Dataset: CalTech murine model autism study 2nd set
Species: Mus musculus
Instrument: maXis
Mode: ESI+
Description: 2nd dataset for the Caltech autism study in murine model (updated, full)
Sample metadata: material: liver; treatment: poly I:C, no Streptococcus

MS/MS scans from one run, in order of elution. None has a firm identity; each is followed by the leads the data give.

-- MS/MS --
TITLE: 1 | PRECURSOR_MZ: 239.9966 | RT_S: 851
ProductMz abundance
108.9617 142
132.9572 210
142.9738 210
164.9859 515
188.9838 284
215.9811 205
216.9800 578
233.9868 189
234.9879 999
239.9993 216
Reads as inorganic or metal-containing ion. (p = 0.65)

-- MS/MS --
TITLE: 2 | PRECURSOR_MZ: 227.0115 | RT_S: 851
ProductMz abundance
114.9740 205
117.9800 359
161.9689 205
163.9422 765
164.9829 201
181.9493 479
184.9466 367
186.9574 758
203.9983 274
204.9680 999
Reads as inorganic or metal-containing ion. (p = 0.65)

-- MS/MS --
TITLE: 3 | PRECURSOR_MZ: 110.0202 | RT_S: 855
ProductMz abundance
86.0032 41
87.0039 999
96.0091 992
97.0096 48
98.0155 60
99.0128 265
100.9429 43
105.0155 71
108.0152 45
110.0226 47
Reads as magnesium adduct ion (MgC2H7O2Na+). A better scan would help confirm this. (p = 0.80)

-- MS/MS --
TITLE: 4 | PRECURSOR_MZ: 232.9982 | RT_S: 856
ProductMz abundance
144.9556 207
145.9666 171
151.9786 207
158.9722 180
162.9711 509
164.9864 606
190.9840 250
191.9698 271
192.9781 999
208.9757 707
Reads as inorganic or metal-containing ion. (p = 0.65)

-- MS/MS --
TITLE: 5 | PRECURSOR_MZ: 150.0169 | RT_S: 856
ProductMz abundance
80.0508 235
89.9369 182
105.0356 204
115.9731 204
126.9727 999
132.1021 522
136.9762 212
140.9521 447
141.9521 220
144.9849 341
Reads as inorganic or metal-containing ion. (p = 0.65)

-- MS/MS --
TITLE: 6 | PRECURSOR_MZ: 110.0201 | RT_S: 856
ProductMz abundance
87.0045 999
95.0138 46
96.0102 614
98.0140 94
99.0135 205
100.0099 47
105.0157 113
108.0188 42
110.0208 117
Reads as magnesium adduct ion (MgC2H7O2Na+). A better scan would help confirm this. (p = 0.80)

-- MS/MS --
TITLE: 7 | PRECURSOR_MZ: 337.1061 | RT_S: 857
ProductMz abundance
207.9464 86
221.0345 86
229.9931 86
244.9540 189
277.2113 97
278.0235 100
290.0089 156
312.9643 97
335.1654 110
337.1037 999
Tentative composition C18H18NaO5+. A better scan would help confirm this.

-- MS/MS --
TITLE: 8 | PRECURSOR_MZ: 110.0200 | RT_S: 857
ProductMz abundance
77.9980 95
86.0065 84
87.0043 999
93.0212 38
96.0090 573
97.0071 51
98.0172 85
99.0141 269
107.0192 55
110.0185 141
Reads as magnesium adduct ion (MgC2H7O2Na+). (p = 0.81)

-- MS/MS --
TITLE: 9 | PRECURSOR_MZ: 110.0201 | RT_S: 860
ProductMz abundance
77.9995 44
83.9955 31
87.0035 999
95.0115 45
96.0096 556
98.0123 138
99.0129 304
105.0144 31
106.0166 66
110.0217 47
Reads as magnesium adduct ion (MgC2H7O2Na+). (p = 0.81)

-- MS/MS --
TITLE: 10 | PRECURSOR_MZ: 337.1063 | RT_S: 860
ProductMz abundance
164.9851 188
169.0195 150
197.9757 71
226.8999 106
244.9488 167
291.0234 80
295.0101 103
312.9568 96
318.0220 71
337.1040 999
Tentative composition C18H18NaO5+. A better scan would help confirm this.

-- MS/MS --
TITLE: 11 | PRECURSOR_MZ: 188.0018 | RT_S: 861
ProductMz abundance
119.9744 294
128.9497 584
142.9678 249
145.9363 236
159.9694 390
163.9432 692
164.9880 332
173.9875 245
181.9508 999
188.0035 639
Reads as inorganic or metal-containing ion. (p = 0.65)

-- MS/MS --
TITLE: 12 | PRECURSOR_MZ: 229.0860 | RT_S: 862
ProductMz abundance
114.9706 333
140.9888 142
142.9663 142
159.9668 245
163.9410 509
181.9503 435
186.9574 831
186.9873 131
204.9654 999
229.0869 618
The ion is C14H13O3+. A better scan would help confirm this. Much of the strong signal is not assigned to this ion.

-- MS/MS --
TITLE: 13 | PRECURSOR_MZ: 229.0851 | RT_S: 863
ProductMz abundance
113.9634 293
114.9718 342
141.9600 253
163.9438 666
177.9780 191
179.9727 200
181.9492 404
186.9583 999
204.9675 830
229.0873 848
Tentative composition C14H13O3+. A better scan would help confirm this. Much of the strong signal is not assigned to this ion.

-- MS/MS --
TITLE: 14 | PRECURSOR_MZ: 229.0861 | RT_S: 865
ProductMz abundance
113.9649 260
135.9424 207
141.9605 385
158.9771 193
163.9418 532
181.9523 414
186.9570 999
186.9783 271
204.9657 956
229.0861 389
The ion is C14H13O3+. A better scan would help confirm this. Much of the strong signal is not assigned to this ion.

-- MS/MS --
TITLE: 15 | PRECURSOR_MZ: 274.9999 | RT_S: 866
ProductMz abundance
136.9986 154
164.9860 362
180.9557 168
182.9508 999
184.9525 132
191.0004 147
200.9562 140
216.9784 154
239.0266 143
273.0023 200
Reads as inorganic or metal-containing ion. (p = 0.65)

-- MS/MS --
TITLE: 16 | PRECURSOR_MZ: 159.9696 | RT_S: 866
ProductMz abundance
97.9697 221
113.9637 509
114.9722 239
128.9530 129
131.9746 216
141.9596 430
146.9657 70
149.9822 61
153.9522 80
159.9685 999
Reads as inorganic or metal-containing ion. (p = 0.80)

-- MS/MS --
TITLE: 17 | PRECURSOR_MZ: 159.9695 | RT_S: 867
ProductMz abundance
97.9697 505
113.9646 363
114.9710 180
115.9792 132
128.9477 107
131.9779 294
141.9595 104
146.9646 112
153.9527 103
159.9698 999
Reads as inorganic or metal-containing ion. (p = 0.80)

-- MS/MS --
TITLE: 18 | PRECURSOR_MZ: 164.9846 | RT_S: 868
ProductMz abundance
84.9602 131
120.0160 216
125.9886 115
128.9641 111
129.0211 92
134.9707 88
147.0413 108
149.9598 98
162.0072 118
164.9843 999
Losses from the precursor: 2 H2O to 128.9641. Formula: undetermined. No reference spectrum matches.

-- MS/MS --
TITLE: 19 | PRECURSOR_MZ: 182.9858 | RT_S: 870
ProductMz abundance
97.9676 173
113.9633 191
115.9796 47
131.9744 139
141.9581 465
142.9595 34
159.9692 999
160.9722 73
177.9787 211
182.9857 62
Reads as inorganic or metal-containing ion. (p = 0.80)

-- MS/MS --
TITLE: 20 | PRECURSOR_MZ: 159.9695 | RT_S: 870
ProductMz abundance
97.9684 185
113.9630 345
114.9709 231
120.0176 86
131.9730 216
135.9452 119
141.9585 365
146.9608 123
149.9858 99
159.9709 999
Reads as inorganic or metal-containing ion. (p = 0.80)

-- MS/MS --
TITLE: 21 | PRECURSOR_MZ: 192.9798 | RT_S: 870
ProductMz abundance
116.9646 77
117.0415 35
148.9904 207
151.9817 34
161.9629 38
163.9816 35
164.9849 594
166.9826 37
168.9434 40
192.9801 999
Reads as inorganic or metal-containing ion. (p = 0.65)

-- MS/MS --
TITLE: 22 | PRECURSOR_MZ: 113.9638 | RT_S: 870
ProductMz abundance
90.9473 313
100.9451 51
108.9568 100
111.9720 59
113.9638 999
Reads as iron adduct ion (FeC2H4NO+). (p = 0.96)

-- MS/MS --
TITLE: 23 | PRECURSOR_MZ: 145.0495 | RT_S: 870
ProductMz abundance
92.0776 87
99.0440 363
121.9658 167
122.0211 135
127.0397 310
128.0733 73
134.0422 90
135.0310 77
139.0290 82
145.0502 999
The ion is C6H9O4+.

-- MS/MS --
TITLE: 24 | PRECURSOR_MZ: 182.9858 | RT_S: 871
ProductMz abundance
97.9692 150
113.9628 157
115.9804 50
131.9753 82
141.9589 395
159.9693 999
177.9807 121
Reads as inorganic or metal-containing ion. (p = 0.80)

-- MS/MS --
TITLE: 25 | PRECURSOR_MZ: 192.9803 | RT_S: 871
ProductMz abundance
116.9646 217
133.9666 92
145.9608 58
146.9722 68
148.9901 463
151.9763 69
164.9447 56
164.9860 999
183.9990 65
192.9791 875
Reads as inorganic or metal-containing ion. (p = 0.80)

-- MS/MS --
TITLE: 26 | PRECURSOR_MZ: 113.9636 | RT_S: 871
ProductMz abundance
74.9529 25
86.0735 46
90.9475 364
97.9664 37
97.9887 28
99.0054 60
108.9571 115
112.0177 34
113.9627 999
Reads as inorganic or metal-containing ion. (p = 0.80)

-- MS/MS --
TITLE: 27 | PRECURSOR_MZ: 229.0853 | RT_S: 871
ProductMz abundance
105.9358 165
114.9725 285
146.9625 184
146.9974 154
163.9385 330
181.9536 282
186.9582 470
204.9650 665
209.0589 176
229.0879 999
Tentative composition C14H13O3+. A better scan would help confirm this. Much of the strong signal is not assigned to this ion.

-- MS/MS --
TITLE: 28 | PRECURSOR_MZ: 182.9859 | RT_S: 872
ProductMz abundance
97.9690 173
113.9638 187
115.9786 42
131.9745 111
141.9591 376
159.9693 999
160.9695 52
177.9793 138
Reads as inorganic or metal-containing ion. (p = 0.80)

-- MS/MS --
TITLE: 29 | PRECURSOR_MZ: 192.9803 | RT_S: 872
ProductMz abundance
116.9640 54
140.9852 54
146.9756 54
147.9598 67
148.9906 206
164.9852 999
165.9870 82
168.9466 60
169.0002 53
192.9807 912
Reads as inorganic or metal-containing ion. (p = 0.80)

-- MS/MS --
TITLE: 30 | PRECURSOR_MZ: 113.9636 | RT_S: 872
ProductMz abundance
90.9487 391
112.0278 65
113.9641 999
Reads as iron adduct ion (FeC2H4NO+). A better scan would help confirm this. (p = 0.94)

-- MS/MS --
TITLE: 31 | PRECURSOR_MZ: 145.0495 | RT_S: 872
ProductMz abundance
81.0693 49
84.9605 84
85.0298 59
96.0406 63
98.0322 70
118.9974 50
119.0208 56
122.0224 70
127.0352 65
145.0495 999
The ion is C6H9O4+. A better scan would help confirm this.

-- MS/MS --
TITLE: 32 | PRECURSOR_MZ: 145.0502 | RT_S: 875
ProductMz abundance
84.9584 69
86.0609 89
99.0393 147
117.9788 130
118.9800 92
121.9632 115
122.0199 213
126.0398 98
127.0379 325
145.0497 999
The ion is C6H9O4+. A better scan would help confirm this.

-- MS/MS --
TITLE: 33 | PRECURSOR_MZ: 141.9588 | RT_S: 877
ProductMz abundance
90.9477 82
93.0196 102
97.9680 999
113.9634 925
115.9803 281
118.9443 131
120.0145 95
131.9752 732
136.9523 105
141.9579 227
Reads as inorganic or metal-containing ion. (p = 0.80)

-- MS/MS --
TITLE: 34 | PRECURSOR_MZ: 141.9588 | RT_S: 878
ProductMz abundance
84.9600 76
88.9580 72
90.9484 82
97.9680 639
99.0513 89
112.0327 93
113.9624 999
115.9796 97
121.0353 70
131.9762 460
Reads as inorganic or metal-containing ion. (p = 0.80)
